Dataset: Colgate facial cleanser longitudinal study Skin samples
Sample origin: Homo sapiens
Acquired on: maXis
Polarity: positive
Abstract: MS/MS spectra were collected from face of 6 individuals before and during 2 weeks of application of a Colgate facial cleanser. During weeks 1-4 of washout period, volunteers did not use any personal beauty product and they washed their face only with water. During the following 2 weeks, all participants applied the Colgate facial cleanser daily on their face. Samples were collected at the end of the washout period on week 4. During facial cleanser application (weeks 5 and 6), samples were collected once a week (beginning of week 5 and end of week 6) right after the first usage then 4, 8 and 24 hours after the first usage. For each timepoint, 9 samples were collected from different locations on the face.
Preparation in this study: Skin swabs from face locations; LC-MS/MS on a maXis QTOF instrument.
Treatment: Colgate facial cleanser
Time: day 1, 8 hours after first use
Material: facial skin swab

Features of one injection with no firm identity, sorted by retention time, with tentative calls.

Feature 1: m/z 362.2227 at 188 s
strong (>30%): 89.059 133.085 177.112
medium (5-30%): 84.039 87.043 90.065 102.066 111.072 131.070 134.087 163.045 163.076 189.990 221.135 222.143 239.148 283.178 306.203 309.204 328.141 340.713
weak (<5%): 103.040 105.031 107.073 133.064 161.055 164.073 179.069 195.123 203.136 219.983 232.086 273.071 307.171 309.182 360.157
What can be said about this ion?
By mass alone: 89.059 C4H9O2+, 87.043 C4H7O2+. Possible markers: 89.059 (polyethylene glycol unit).

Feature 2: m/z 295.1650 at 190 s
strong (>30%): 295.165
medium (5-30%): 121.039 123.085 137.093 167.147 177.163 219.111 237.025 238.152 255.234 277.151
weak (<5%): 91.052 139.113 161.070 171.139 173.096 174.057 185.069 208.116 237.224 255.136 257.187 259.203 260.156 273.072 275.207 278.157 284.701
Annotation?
Ion formula probably C15H23N2O4+.

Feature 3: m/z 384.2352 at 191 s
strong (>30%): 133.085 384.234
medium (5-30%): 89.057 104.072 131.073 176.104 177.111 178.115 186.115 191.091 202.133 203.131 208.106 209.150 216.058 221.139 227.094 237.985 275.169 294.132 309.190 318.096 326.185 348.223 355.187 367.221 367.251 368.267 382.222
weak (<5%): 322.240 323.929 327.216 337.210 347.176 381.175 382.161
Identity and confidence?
Ion formula probably C18H35NNaO6+. Another ion of the same compound would help confirm this. Confidence 0.80.
Fragment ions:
133.085 = C6H13O3+
176.104 = C9H15NNaO+
177.111 = C8H17O4+
191.091 = C8H15O5+
209.150 = C11H22NaO2+
221.139 = C10H21O5+
384.234 = C18H35NNaO6+ precursor
